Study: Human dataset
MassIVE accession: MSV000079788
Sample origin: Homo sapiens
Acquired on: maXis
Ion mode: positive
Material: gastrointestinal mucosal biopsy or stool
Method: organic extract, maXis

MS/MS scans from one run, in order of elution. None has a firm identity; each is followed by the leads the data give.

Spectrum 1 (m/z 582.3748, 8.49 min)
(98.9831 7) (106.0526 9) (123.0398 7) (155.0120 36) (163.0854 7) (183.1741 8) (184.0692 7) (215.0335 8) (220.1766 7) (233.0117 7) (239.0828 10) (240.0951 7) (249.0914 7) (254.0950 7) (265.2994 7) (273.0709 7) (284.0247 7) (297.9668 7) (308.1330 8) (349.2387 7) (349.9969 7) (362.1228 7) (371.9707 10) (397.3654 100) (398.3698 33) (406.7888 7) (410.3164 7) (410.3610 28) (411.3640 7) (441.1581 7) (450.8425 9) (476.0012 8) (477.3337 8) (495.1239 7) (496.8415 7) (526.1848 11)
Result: Likely the lipid LPS 22:0 (C28H56NO9P, [M+H]+).
Annotated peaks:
- 98.9831 H4O4P+
- 183.1741 C12H23O+
- 215.0335 C12H7O4+
- 239.0828 C12H16O3P+
- 249.0914 C17H13O2+
- 397.3654 C25H49O3+ loss of C3H8NO6P
- 410.3610 C25H48NO3+ loss of C3H9O6P
- 477.3337 C25H50O6P+ loss of C3H7NO3

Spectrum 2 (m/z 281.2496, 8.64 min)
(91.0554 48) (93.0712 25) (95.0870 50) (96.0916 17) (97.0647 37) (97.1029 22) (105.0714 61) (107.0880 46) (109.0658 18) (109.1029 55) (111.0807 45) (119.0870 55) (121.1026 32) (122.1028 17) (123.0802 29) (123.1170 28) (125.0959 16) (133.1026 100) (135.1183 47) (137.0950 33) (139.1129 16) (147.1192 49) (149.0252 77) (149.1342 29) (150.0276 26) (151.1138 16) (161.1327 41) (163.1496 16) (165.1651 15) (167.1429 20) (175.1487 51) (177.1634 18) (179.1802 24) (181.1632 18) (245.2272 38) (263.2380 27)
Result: Ion formula C18H33O2+; adduct and structure open. A better scan would help confirm this.

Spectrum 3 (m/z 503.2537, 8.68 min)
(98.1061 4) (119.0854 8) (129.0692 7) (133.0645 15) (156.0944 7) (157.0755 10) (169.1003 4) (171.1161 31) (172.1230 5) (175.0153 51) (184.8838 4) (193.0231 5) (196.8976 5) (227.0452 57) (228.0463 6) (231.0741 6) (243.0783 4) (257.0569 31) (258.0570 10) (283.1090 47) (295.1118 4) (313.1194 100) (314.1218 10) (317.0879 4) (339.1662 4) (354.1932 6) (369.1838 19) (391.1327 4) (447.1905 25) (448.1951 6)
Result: Tentative composition C28H40O6P+.
Annotated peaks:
- 119.0854 C9H11+
- 129.0692 C10H9+
- 133.0645 C9H9O+
- 169.1003 C13H13+
- 171.1161 C13H15+
- 175.0153 C6H8O4P+
- 227.0452 C10H12O4P+
- 257.0569 C11H14O5P+
- 283.1090 C14H20O4P+
- 313.1194 C15H22O5P+ loss of C13H18O
- 391.1327 C20H24O6P+ loss of C8H16
- 447.1905 C24H32O6P+ loss of C4H8

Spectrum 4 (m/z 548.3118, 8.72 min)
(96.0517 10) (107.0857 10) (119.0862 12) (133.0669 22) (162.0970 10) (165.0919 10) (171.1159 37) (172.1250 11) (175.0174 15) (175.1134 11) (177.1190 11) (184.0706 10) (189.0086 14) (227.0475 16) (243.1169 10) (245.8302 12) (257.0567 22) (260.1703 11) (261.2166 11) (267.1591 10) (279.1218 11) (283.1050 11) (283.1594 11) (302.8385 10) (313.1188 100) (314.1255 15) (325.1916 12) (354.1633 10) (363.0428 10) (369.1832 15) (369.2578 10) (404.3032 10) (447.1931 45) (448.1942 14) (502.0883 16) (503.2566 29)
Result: Losses from the precursor: C2H7N to 503.2566. Small ions: 165.0919 C10H13O2+, 119.0862 C9H11+, 107.0857 C8H11+.

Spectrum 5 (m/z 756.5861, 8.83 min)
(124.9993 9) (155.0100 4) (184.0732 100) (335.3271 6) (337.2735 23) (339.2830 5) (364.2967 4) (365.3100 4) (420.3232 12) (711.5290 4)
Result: Tentative composition C43H83NO7P+.
Annotated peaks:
- 124.9993 C2H6O4P+
- 155.0100 C3H8O5P+
- 184.0732 C5H15NO4P+
- 337.2735 C21H37O3+
- 420.3232 C22H47NO4P+
- 711.5290 C41H76O7P+ loss of C2H7N

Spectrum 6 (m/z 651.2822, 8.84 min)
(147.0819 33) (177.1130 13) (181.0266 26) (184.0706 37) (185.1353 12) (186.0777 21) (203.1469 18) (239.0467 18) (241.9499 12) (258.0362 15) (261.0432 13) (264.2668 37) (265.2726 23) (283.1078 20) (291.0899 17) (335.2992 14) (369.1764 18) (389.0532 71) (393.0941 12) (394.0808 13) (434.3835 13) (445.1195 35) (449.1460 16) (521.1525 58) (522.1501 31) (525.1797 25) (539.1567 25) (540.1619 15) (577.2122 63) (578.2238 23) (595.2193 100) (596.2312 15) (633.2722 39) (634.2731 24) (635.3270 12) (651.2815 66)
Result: Losses from the precursor: H2O to 633.2722, C4H8 to 595.2193.

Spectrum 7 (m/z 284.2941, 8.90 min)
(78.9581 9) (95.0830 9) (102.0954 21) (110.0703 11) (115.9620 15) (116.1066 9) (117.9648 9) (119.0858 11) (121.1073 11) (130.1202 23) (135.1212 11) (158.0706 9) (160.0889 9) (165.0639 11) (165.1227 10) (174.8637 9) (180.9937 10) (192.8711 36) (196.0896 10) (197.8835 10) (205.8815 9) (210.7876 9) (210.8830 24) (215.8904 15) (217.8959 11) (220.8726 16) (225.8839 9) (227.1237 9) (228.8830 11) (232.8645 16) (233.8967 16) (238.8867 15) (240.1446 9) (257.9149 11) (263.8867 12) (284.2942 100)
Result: Tentative composition C18H38NO+. Much of the strong signal is not assigned to this ion.

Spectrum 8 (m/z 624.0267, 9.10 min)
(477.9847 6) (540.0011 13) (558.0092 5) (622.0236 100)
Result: Reads as inorganic or metal-containing ion.

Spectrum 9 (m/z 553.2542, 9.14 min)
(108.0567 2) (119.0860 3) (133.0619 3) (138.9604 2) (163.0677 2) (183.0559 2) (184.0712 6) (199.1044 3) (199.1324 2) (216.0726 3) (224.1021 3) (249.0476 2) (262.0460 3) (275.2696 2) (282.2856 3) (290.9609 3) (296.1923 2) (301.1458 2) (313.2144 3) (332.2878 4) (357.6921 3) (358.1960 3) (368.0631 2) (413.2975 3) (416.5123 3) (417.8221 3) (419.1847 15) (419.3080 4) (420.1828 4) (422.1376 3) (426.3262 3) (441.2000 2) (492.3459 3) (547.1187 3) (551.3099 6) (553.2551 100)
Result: Small ions: 119.0860 C9H11+.

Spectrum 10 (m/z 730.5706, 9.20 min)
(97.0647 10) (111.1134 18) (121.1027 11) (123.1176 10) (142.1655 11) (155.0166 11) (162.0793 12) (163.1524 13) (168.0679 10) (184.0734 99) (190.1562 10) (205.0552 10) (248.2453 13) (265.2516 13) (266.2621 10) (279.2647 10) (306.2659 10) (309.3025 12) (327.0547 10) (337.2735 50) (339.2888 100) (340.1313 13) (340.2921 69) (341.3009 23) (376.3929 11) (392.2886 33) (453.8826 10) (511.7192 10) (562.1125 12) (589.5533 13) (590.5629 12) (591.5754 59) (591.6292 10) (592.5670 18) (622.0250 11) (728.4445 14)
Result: Tentative composition C41H81NO7P+.
Annotated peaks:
- 97.0647 C6H9O+
- 123.1176 C9H15+
- 184.0734 C5H15NO4P+
- 265.2516 C18H33O+
- 306.2659 C16H36NO4+
- 337.2735 C21H37O3+
- 339.2888 C21H39O3+
- 376.3929 C26H50N+
- 392.2886 C24H40O4+•
- 589.5533 C39H73O3+ loss of C2H8NO4P
- 590.5629 C35H77NO3P+ loss of C6H4O4
- 592.5670 C38H74NO3+ loss of C3H7O4P

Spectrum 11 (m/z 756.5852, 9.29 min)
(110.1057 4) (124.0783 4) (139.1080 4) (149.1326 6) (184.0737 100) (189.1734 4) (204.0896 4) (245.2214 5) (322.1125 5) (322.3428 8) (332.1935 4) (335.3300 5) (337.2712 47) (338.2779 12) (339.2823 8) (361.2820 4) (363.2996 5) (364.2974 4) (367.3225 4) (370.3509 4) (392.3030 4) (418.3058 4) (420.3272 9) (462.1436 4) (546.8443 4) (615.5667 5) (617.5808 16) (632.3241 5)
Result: Tentative composition C43H83NO7P+.
Annotated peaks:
- 149.1326 C11H17+
- 184.0737 C5H15NO4P+
- 335.3300 C23H43O+
- 337.2712 C21H37O3+
- 363.2996 C20H44O3P+
- 418.3058 C22H45NO4P+
- 615.5667 C41H75O3+ loss of C2H8NO4P

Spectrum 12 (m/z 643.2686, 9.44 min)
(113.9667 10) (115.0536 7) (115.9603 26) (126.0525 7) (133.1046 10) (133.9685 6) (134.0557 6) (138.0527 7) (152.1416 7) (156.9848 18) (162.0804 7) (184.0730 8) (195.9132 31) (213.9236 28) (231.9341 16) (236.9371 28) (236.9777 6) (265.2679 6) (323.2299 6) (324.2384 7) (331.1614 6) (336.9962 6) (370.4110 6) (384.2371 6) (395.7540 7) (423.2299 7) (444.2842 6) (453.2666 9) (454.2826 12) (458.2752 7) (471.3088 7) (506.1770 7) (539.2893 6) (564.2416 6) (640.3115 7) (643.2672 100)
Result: Small ions: 115.0536 C9H7+.

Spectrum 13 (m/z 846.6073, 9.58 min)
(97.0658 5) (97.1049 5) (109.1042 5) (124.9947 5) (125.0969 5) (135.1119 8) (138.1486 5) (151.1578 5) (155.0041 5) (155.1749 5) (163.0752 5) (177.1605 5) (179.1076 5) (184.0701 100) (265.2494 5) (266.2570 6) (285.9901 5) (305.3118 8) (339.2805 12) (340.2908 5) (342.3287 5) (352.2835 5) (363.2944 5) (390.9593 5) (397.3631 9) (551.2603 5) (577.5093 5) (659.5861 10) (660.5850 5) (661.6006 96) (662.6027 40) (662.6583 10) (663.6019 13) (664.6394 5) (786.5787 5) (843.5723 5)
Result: Tentative composition C49H85NO8P+. A better scan would help confirm this.
Annotated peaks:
- 97.0658 C6H9O+
- 125.0969 C8H13O+
- 163.0752 C10H11O2+
- 179.1076 C11H15O2+
- 352.2835 C21H38NO3+
- 662.6583 C47H84N+ loss of C2HO8P
- 664.6394 C46H82NO+ loss of C3H3O7P
- 786.5787 C47H81NO6P+ loss of C2H4O2

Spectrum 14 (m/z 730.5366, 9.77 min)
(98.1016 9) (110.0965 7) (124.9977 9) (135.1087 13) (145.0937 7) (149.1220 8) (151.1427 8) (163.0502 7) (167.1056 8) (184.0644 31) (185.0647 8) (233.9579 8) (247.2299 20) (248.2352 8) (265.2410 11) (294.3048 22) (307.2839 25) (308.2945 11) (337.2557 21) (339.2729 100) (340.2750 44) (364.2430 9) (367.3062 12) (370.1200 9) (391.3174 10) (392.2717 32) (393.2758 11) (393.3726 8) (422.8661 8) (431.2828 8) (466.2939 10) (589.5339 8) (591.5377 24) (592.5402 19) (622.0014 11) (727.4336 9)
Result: Tentative composition C40H77NO8P+.
Annotated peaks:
- 110.0965 C7H12N+
- 167.1056 C10H15O2+
- 247.2299 C17H29N+•
- 308.2945 C20H38NO+
- 391.3174 C25H43O3+
- 393.3726 C26H49O2+
- 466.2939 C22H45NO7P+
- 591.5377 C38H71O4+ loss of C2H6NO4P

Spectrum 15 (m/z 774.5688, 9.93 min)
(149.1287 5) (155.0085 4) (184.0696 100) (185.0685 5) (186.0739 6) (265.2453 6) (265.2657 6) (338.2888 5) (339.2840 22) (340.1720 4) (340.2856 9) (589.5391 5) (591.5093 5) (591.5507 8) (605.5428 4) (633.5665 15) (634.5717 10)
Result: Tentative composition C42H81NO9P+. A better scan would help confirm this.

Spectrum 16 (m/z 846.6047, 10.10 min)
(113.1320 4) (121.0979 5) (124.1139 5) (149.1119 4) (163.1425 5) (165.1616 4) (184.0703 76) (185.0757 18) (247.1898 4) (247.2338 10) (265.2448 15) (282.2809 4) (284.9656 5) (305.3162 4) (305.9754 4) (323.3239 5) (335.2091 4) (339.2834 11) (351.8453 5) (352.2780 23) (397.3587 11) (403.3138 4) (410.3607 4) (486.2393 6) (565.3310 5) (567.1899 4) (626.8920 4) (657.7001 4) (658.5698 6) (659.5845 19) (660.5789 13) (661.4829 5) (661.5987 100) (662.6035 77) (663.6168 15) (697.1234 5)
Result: Tentative composition C49H85NO8P+. A better scan would help confirm this.
